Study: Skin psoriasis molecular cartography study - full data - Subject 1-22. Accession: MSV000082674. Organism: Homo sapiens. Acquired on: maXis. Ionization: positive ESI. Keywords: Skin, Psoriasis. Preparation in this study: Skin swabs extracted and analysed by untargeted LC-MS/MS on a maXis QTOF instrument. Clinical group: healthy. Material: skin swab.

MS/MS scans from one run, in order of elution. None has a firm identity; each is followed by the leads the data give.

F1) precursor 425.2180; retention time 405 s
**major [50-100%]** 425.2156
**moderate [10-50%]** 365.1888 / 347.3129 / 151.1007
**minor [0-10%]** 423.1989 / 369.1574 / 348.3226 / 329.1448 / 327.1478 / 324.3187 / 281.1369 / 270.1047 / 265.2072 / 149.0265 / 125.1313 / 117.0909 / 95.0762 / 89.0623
Precursor loses C4H8 to 369.1574. Low-mass fragments fit 125.1313 C9H17+.

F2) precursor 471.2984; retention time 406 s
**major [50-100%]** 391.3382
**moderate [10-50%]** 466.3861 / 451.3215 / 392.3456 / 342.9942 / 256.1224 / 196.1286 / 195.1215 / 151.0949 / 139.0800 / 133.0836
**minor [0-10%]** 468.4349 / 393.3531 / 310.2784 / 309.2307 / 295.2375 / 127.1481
Ion formula probably C22H47O8S+. This scan alone may not settle the call.

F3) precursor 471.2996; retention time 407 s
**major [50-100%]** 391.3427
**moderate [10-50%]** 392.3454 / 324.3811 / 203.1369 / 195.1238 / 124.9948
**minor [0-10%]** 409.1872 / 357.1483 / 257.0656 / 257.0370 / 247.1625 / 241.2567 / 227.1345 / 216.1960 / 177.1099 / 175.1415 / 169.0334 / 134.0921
Ion formula probably C22H47O8S+. This scan alone may not settle the call. Confidence 0.73.
Peaks: 391.3427 C22H47O5+ (SO3 lost); 195.1238 C8H19O5+; 169.0334 C4H9O7+
Structure candidates for C22H46O8S [M+H]+, most likely first: CCCCCCCCCCCCCCOCCOCCOCCOCCOS(=O)(=O)O: 27%; CCCCCCCCCCCCOCCOCCOCCOCC(CC)OS(=O)(=O)O: 9%; CCCCCCCCCCOCCCOCCCOCCCOCCCOS(=O)(=O)O: 4%; not listed: 60%
